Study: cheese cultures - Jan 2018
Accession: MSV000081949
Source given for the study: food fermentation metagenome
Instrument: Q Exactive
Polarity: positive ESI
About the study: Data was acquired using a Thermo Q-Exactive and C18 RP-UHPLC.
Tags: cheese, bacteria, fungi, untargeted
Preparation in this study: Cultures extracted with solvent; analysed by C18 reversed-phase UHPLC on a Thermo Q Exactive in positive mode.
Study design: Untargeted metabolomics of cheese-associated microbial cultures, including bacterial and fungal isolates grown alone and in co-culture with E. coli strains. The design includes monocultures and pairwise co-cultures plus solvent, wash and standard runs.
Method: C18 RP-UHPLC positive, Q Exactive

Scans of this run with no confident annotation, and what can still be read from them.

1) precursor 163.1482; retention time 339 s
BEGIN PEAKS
67.055 / 54 "C5H7+ (C7H12 lost)"
69.070 / 78 "C5H9+ (C7H10 lost)"
79.055 / 144 "C6H7+ (C6H12 lost)"
81.070 / 294 "C6H9+ (C6H10 lost)"
82.014 / 86
83.086 / 77 "C6H11+ (C6H8 lost)"
93.070 / 325 "C7H9+ (C5H10 lost)"
95.086 / 245 "C7H11+ (C5H8 lost)"
100.024 / 612
105.034 / 147
107.086 / 602 "C8H11+ (C4H8 lost)"
108.089 / 37
118.035 / 224
121.101 / 441 "C9H13+ (C3H6 lost)"
123.040 / 59
135.117 / 109 "C10H15+ (C2H4 lost)"
140.030 / 65
163.148 / 999 "C12H19+ (precursor)"
END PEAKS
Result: Ion formula C12H19+; adduct and structure open. (p = 0.98)

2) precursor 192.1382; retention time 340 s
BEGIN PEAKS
72.045 / 27
93.070 / 24
100.076 / 34
105.070 / 22
107.086 / 24
109.028 / 31
109.065 / 22
119.049 / 999 "C8H7O+ from *C(=O)c1cccc(C)c1"
120.052 / 31
122.096 / 146 "C8H12N+ (C4H6O lost)"
128.019 / 253
133.065 / 23
133.101 / 23
146.029 / 26
146.974 / 33
151.087 / 22
169.990 / 30
192.138 / 788 "C12H18NO+ (precursor)"
END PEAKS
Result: [M+H]+ of C12H17NO, probably DEET, CCN(CC)C(=O)c1cccc(C)c1. (p = 0.87).
Structure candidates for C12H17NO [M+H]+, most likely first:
  DEET, CCN(CC)C(=O)c1cccc(C)c1 87%
  N,N-diethyl-4-methylbenzamide, CCN(CC)C(=O)c1ccc(C)cc1 4%
  not listed 9%

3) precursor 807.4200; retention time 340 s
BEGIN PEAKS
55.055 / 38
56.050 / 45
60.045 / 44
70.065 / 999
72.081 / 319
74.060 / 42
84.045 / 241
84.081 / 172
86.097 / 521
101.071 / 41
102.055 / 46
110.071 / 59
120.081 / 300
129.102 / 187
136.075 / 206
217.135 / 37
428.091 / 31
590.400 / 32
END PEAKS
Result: Small ions: 136.075 C8H10NO+, 129.102 C6H13N2O+, 120.081 C8H10N+, 110.071 C5H8N3+, 86.097 C5H12N+, 84.081 C5H10N+, 84.045 C4H6NO+, 72.081 C4H10N+, 70.065 C4H8N+. Formula: undetermined. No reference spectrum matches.

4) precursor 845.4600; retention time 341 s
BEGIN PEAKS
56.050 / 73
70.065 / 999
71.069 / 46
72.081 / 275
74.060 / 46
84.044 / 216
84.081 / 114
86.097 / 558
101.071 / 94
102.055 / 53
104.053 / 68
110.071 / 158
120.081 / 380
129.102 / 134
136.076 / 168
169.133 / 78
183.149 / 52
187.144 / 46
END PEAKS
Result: Small ions: 169.133 C9H17N2O+, 136.076 C8H10NO+, 129.102 C6H13N2O+, 120.081 C8H10N+, 110.071 C5H8N3+, 102.055 C4H8NO2+, 101.071 C4H9N2O+, 86.097 C5H12N+, 84.081 C5H10N+, 84.044 C4H6NO+, 72.081 C4H10N+, 70.065 C4H8N+, 56.050 C3H6N+. Formula: undetermined. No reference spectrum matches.

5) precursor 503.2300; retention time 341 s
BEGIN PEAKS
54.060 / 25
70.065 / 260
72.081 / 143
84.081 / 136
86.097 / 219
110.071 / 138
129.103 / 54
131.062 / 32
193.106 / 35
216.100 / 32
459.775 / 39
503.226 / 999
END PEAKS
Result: Small ions: 129.103 C6H13N2O+, 110.071 C5H8N3+, 86.097 C5H12N+, 84.081 C5H10N+, 72.081 C4H10N+, 70.065 C4H8N+. Formula: undetermined. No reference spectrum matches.

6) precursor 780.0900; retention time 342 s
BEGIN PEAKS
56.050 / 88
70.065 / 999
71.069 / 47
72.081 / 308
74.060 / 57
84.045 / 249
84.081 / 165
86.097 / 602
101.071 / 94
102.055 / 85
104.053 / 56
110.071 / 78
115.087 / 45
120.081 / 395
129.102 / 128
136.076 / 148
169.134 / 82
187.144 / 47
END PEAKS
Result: Small ions: 169.134 C9H17N2O+, 136.076 C8H10NO+, 129.102 C6H13N2O+, 120.081 C8H10N+, 110.071 C5H8N3+, 102.055 C4H8NO2+, 101.071 C4H9N2O+, 86.097 C5H12N+, 84.081 C5H10N+, 84.045 C4H6NO+, 74.060 C3H8NO+, 72.081 C4H10N+, 70.065 C4H8N+, 56.050 C3H6N+. Formula: undetermined. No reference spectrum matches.

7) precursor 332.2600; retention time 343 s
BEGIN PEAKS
54.928 / 6
60.045 / 26 "C2H6NO+"
140.927 / 6
286.253 / 11 "C20H32N+ (CH2O2 lost)"
314.247 / 260 "C21H32NO+ (H2O lost)"
315.249 / 9
332.258 / 999 "C21H34NO2+ (precursor)"
END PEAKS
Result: Ion formula probably C21H34NO2+. This scan alone may not settle the call. (p = 0.79)

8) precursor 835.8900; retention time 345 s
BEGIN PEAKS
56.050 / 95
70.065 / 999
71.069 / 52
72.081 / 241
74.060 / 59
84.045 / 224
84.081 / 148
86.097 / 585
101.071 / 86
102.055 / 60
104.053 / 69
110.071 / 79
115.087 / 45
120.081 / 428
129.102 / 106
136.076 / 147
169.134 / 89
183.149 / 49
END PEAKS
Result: Small ions: 169.134 C9H17N2O+, 136.076 C8H10NO+, 129.102 C6H13N2O+, 120.081 C8H10N+, 110.071 C5H8N3+, 102.055 C4H8NO2+, 101.071 C4H9N2O+, 86.097 C5H12N+, 84.081 C5H10N+, 84.045 C4H6NO+, 74.060 C3H8NO+, 72.081 C4H10N+, 70.065 C4H8N+, 56.050 C3H6N+. Formula: undetermined. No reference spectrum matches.

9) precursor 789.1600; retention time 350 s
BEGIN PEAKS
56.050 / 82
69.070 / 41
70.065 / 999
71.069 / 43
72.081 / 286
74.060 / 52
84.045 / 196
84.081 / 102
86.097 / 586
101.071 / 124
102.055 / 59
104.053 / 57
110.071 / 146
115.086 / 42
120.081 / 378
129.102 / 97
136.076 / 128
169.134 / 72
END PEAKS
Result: Small ions: 169.134 C9H17N2O+, 136.076 C8H10NO+, 129.102 C6H13N2O+, 120.081 C8H10N+, 110.071 C5H8N3+, 102.055 C4H8NO2+, 101.071 C4H9N2O+, 86.097 C5H12N+, 84.081 C5H10N+, 84.045 C4H6NO+, 74.060 C3H8NO+, 72.081 C4H10N+, 70.065 C4H8N+, 56.050 C3H6N+. Formula: undetermined. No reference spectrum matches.

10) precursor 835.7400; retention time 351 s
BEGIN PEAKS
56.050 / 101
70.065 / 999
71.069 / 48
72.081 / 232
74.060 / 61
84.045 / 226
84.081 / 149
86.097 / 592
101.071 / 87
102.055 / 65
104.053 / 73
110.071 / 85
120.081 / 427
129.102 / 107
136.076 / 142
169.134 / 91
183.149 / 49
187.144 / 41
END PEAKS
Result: Small ions: 169.134 C9H17N2O+, 136.076 C8H10NO+, 129.102 C6H13N2O+, 120.081 C8H10N+, 110.071 C5H8N3+, 102.055 C4H8NO2+, 101.071 C4H9N2O+, 86.097 C5H12N+, 84.081 C5H10N+, 84.045 C4H6NO+, 74.060 C3H8NO+, 72.081 C4H10N+, 70.065 C4H8N+, 56.050 C3H6N+. Formula: undetermined. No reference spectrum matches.

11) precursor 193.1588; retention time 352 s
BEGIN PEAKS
58.066 / 184
67.055 / 124 "C5H7+"
81.070 / 241 "C6H9+"
93.070 / 168 "C7H9+"
95.086 / 343 "C7H11+ (C6H10O lost)"
105.070 / 135 "C8H9+ (C5H12O lost)"
107.085 / 155 "C8H11+ (C5H10O lost)"
109.101 / 218 "C8H13+ (C5H8O lost)"
111.968 / 373
119.086 / 223 "C9H11+ (C4H10O lost)"
129.979 / 220
133.101 / 299 "C10H13+ (C3H8O lost)"
135.044 / 464
135.117 / 106 "C10H15+ (C3H6O lost)"
147.117 / 127 "C11H15+ (C2H6O lost)"
149.133 / 126 "C11H17+ (C2H4O lost)"
175.148 / 736 "C13H19+ (H2O lost)"
193.159 / 999 "C13H21O+ (precursor)"
END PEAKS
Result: C13H21O+; most likely C13H20O as [M+H]+. No structure assigned. (p = 0.80)

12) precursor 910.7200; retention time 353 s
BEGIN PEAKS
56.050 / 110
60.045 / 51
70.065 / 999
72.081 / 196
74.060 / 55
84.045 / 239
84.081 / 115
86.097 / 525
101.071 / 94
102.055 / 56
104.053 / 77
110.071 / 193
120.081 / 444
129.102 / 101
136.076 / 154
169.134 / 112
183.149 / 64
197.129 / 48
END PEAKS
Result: Small ions: 169.134 C9H17N2O+, 136.076 C8H10NO+, 129.102 C6H13N2O+, 120.081 C8H10N+, 110.071 C5H8N3+, 102.055 C4H8NO2+, 101.071 C4H9N2O+, 86.097 C5H12N+, 84.081 C5H10N+, 84.045 C4H6NO+, 74.060 C3H8NO+, 72.081 C4H10N+, 70.065 C4H8N+, 60.045 C2H6NO+, 56.050 C3H6N+. Formula: undetermined. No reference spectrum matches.

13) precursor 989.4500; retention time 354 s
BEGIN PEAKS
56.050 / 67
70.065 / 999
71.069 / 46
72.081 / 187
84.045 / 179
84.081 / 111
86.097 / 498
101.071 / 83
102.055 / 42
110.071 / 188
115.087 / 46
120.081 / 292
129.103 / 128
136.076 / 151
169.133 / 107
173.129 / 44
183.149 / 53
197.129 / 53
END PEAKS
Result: Small ions: 169.133 C9H17N2O+, 136.076 C8H10NO+, 129.103 C6H13N2O+, 120.081 C8H10N+, 110.071 C5H8N3+, 101.071 C4H9N2O+, 86.097 C5H12N+, 84.081 C5H10N+, 84.045 C4H6NO+, 72.081 C4H10N+, 70.065 C4H8N+, 56.050 C3H6N+. Formula: undetermined. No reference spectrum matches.

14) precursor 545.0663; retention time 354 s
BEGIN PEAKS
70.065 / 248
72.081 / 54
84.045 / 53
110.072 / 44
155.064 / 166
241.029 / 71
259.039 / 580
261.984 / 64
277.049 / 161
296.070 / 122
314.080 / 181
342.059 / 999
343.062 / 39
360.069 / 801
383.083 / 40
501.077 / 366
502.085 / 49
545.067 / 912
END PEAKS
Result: Mass differences fit CO2 to 501.077. Small ions: 84.045 C4H6NO+, 72.081 C4H10N+, 70.065 C4H8N+. Formula: undetermined. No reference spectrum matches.

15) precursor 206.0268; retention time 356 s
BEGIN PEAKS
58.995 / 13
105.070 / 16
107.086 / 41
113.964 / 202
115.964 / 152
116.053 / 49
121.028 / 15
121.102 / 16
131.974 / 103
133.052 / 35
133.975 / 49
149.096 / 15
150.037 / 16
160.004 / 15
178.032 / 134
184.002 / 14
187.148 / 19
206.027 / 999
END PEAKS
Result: Ion formula probably C10H8NO2S+.

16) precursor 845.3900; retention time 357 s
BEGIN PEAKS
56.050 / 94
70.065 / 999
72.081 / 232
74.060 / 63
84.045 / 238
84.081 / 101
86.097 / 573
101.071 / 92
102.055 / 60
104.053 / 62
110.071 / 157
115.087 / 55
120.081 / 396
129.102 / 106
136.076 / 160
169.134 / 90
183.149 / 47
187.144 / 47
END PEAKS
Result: Small ions: 169.134 C9H17N2O+, 136.076 C8H10NO+, 129.102 C6H13N2O+, 120.081 C8H10N+, 115.087 C5H11N2O+, 110.071 C5H8N3+, 102.055 C4H8NO2+, 101.071 C4H9N2O+, 86.097 C5H12N+, 84.081 C5H10N+, 84.045 C4H6NO+, 74.060 C3H8NO+, 72.081 C4H10N+, 70.065 C4H8N+, 56.050 C3H6N+. Formula: undetermined. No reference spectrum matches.

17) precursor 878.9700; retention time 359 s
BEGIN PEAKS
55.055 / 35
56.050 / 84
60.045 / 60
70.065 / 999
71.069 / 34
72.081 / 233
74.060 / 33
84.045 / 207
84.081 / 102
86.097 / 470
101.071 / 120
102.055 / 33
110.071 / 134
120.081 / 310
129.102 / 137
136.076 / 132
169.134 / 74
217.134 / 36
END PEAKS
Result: Small ions: 169.134 C9H17N2O+, 136.076 C8H10NO+, 129.102 C6H13N2O+, 120.081 C8H10N+, 110.071 C5H8N3+, 101.071 C4H9N2O+, 86.097 C5H12N+, 84.081 C5H10N+, 84.045 C4H6NO+, 72.081 C4H10N+, 70.065 C4H8N+, 60.045 C2H6NO+, 56.050 C3H6N+. Formula: undetermined. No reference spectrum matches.

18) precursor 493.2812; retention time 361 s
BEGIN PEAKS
70.029 / 52 "C3H4NO+"
70.065 / 653 "C4H8N+"
72.081 / 753 "C4H10N+"
84.044 / 294 "C4H6NO+"
84.081 / 65 "C5H10N+"
85.028 / 69 "C4H5O2+"
86.096 / 999 "C5H12N+"
87.055 / 102 "C3H7N2O+"
102.055 / 288 "C4H8NO2+"
110.071 / 88 "C5H8N3+"
115.086 / 70 "C5H11N2O+"
132.102 / 75 "C6H14NO2+"
154.989 / 62
229.065 / 150 "C17H9O+"
255.080 / 133 "C19H11O+"
425.186 / 71
463.947 / 63
473.997 / 66
END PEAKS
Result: Ion formula probably C28H37N4O4+. This spectrum alone may not be enough to confirm it. (p = 0.61).
Structure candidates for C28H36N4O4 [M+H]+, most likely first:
  O=C1C2c3cc(ccc3OC2c2ccc(O)cc2)C2CC(O)=NCCCN1CCCCNCCCN2 27%
  O=C1CC2NCCCNCCCCN(CCCN1)C(=O)C=Cc1ccc(O)c(c1)Oc1ccc2cc1 4%
  not listed 69%

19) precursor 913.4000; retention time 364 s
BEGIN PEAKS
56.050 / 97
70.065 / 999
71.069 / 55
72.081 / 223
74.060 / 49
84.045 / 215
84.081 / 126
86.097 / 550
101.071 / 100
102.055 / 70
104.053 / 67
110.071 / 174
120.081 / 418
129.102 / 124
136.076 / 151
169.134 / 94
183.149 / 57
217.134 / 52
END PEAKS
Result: Small ions: 169.134 C9H17N2O+, 136.076 C8H10NO+, 129.102 C6H13N2O+, 120.081 C8H10N+, 110.071 C5H8N3+, 102.055 C4H8NO2+, 101.071 C4H9N2O+, 86.097 C5H12N+, 84.081 C5H10N+, 84.045 C4H6NO+, 72.081 C4H10N+, 70.065 C4H8N+, 56.050 C3H6N+. Formula: undetermined. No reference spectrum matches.

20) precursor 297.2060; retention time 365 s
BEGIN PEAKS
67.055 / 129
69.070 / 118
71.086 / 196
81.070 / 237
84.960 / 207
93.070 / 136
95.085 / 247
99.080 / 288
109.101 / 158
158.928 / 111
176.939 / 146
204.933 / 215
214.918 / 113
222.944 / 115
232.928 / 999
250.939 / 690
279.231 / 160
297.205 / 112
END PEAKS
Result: Small ions: 109.101 C8H13+, 99.080 C6H11O+, 95.085 C7H11+, 93.070 C7H9+, 81.070 C6H9+, 71.086 C5H11+, 69.070 C5H9+, 67.055 C5H7+. Formula: undetermined. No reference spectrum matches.

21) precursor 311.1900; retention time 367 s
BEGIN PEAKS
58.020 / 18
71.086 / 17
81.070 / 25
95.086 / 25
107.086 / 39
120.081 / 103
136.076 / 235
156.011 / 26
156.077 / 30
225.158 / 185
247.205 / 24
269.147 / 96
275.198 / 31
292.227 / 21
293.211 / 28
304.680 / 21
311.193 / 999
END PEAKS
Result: Small ions: 136.076 C8H10NO+, 120.081 C8H10N+, 107.086 C8H11+, 95.086 C7H11+, 81.070 C6H9+, 71.086 C5H11+. Formula: undetermined. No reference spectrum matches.

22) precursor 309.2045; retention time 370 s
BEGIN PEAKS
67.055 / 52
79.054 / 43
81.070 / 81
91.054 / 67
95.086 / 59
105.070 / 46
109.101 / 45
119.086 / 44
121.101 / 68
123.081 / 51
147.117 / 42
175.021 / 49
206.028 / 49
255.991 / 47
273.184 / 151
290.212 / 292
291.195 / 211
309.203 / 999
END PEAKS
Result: Mass differences fit H2O to 291.195, 2 H2O to 273.184. Small ions: 147.117 C11H15+, 123.081 C8H11O+, 121.101 C9H13+, 119.086 C9H11+, 109.101 C8H13+, 105.070 C8H9+, 95.086 C7H11+, 91.054 C7H7+, 81.070 C6H9+, 79.054 C6H7+, 67.055 C5H7+. Formula: undetermined. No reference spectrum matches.

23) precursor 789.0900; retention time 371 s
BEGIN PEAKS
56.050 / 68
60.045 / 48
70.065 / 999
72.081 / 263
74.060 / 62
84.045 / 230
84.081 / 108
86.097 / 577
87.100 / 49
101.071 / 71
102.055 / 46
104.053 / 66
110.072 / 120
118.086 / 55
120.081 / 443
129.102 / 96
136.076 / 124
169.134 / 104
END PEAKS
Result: Small ions: 169.134 C9H17N2O+, 136.076 C8H10NO+, 129.102 C6H13N2O+, 120.081 C8H10N+, 118.086 C5H12NO2+, 110.072 C5H8N3+, 101.071 C4H9N2O+, 86.097 C5H12N+, 84.081 C5H10N+, 84.045 C4H6NO+, 74.060 C3H8NO+, 72.081 C4H10N+, 70.065 C4H8N+, 56.050 C3H6N+. Formula: undetermined. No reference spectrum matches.

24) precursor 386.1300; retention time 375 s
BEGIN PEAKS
98.975 / 209
145.017 / 350
163.028 / 875
191.059 / 999 "C5H11N4O2S+"
201.044 / 499 "C6H9N4O2S+"
209.070 / 360 "C5H13N4O3S+"
219.054 / 626 "C6H11N4O3S+"
229.075 / 240 "C8H13N4O2S+"
229.108 / 490 "C12H13N4O+"
230.116 / 204 "C12H14N4O+•"
231.124 / 275 "C12H15N4O+"
247.086 / 424
261.101 / 369
279.111 / 339 "C15H13N5O+•"
299.116 / 311
317.127 / 819 "C18H15N5O+•"
345.123 / 405
386.128 / 867 "C18H20N5O3S+ (precursor)"
END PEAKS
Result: Ion formula probably C18H20N5O3S+. This scan alone may not settle the call. (p = 0.67)

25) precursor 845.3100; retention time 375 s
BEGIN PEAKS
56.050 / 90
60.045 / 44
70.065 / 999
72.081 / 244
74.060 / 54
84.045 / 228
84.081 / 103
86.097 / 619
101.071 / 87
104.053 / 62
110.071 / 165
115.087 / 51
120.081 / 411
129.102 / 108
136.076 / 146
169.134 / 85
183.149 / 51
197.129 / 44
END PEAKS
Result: Small ions: 169.134 C9H17N2O+, 136.076 C8H10NO+, 129.102 C6H13N2O+, 120.081 C8H10N+, 115.087 C5H11N2O+, 110.071 C5H8N3+, 101.071 C4H9N2O+, 86.097 C5H12N+, 84.081 C5H10N+, 84.045 C4H6NO+, 74.060 C3H8NO+, 72.081 C4H10N+, 70.065 C4H8N+, 56.050 C3H6N+. Formula: undetermined. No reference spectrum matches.
